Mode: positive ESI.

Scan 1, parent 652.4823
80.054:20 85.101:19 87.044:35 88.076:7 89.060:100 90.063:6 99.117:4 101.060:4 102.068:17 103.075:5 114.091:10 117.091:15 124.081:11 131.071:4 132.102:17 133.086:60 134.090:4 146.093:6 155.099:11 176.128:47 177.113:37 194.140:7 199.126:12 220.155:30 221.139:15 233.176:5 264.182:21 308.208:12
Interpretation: By mass alone: 132.102 C6H14NO2+, 117.091 C6H13O2+, 114.091 C6H12NO+, 89.060 C4H9O2+, 88.076 C4H10NO+, 87.044 C4H7O2+, 85.101 C6H13+. Often a marker: 89.060 (polyethylene glycol unit); isomers are possible. Formula: undetermined. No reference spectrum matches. Observed at 10.1 min.

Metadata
Organism or sample type: Escherichia coli
MS platform: Orbitrap ID-X
Sample metadata: extract: XAD resin; method: Orbitrap ID-X LC-MS/MS
Study: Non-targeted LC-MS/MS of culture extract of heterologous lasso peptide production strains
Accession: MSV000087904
